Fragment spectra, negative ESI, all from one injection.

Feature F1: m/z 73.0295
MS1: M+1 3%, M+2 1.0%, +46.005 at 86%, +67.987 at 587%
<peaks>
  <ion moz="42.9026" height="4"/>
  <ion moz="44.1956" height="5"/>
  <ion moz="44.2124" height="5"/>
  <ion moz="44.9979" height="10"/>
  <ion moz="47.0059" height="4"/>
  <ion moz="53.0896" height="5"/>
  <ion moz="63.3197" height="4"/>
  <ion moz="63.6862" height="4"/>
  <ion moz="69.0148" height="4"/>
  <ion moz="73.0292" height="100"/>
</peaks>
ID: Composition C3H5O2-; not identified further. Possibly formed in the source. Retention 13.2 min. Collision energy 35.

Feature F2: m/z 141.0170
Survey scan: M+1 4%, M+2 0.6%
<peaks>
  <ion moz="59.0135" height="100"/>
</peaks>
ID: Composition C4H6NaO4-; not identified further. Another ion of the same compound would help confirm this. Confidence 0.94. Retention 13.2 min. Collision energy 35.
Peaks: m/z 59.0135 C2H3O2- loss of C2H3NaO2

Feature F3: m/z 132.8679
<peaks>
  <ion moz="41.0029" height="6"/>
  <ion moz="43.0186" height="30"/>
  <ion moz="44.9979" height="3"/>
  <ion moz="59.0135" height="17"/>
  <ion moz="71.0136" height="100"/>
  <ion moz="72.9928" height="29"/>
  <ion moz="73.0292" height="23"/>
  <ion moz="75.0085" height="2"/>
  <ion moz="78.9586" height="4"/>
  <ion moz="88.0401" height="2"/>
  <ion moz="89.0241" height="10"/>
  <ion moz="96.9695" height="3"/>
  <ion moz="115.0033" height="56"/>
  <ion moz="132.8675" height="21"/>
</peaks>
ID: Formula: undetermined. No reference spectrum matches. The spectrum may be mixed. Retention 13.2 min. Collision energy 35.

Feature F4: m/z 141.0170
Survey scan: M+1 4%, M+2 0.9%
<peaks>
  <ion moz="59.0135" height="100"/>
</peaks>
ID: Reads as salt cluster ion (C4H6O4Na-). This scan alone may not settle the call. Confidence 0.95. Retention 13.2 min. Collision energy 35.

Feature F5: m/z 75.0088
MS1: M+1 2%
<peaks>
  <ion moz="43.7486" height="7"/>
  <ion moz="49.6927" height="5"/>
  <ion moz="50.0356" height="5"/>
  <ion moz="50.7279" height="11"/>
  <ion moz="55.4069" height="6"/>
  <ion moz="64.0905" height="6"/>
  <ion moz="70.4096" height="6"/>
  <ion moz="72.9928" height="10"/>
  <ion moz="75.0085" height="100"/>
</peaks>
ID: Likely formula C2H4O3 ([M-H]-, ion C2H3O3-). Retention 13.2 min. Collision energy 35.

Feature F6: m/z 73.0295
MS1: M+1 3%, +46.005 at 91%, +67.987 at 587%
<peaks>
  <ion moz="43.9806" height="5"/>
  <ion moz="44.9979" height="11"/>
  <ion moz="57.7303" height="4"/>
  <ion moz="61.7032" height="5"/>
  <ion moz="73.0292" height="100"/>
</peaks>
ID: Composition C3H5O2-; not identified further. Possibly formed in the source. Retention 13.2 min. Collision energy 35.

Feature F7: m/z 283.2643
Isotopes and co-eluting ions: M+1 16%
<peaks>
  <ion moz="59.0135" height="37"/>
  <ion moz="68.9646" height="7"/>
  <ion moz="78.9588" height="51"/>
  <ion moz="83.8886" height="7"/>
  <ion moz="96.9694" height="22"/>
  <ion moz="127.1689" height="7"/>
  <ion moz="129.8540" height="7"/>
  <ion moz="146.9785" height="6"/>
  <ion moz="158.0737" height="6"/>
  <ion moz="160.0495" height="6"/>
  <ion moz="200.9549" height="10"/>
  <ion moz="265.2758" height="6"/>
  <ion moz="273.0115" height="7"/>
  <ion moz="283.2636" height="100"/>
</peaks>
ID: Composition C18H35O2-; not identified further. Retention 13.3 min. Collision energy 35.

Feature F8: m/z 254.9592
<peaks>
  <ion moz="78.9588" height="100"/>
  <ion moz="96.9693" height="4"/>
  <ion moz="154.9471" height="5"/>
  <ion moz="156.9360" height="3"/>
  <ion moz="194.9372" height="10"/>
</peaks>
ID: Likely inorganic or metal-containing ion. Confidence 0.80. The spectrum may be mixed. Retention 13.3 min. Collision energy 35.

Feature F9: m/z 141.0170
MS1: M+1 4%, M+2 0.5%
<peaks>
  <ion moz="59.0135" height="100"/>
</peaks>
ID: Reads as salt cluster ion (C4H6O4Na-). This scan alone may not settle the call. Confidence 0.95. Retention 13.3 min. Collision energy 35.

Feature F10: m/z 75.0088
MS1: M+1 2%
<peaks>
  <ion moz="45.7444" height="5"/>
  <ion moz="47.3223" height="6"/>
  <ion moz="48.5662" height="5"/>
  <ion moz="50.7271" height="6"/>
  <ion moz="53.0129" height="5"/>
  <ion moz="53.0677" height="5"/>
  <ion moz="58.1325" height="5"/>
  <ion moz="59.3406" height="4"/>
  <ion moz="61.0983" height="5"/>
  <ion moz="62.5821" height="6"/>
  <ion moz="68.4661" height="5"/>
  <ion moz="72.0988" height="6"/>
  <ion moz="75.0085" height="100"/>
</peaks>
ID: Composition C2H3O3-; not identified further. Retention 13.3 min. Collision energy 35.

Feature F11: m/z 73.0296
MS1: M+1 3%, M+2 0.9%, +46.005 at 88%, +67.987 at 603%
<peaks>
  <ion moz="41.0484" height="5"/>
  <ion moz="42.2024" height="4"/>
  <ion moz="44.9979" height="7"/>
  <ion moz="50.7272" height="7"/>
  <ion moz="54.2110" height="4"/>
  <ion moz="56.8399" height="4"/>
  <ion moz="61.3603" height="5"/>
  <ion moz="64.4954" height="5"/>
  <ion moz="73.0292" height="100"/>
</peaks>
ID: Composition C3H5O2-; not identified further. This scan alone may not settle the call. Retention 13.3 min. Collision energy 35.

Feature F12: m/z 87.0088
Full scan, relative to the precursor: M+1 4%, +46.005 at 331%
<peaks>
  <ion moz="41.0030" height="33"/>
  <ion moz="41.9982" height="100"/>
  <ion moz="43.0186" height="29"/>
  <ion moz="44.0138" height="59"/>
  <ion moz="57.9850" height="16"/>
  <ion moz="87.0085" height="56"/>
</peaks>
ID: Composition C3H3O3-; not identified further. Possibly formed in the source. Much of the strong signal is not assigned to this ion. Retention 13.4 min. Collision energy 35.

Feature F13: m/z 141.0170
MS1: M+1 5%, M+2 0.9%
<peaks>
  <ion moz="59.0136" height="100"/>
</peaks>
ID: Reads as salt cluster ion (C4H6O4Na-). This scan alone may not settle the call. Confidence 0.95. Retention 13.4 min. Collision energy 35.

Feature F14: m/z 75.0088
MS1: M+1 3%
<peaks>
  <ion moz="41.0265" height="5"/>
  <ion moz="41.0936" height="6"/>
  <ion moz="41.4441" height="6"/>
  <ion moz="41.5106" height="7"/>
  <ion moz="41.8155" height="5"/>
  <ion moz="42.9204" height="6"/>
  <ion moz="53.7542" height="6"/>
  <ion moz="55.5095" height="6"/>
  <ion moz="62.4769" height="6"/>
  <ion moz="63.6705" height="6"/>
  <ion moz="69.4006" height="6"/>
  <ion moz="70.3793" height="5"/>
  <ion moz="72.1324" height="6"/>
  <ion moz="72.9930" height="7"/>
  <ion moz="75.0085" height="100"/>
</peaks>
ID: Likely formula C2H4O3 ([M-H]-, ion C2H3O3-). Retention 13.4 min. Collision energy 35.

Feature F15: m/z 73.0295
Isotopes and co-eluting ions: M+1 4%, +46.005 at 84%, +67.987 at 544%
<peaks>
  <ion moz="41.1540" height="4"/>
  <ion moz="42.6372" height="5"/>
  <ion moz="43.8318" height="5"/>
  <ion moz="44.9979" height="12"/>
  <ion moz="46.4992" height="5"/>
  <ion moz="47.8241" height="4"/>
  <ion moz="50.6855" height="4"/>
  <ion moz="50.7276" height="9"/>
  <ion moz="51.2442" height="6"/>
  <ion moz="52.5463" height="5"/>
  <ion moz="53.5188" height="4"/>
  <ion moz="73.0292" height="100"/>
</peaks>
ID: Composition C3H5O2-; not identified further. This scan alone may not settle the call. Retention 13.4 min. Collision energy 35.

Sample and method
Source: Homo sapiens
Mass spectrometer: Thermo Orbitrap Fusion Lumos Tribrid
Preparation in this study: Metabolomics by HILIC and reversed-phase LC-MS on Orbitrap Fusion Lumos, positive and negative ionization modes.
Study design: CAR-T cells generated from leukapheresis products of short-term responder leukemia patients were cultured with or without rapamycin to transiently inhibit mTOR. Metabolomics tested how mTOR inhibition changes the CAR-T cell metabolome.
Method: HILIC negative mode
Health: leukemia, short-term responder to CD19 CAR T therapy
Treatment: rapamycin (mTOR inhibitor)
Material: CAR-T cells
Data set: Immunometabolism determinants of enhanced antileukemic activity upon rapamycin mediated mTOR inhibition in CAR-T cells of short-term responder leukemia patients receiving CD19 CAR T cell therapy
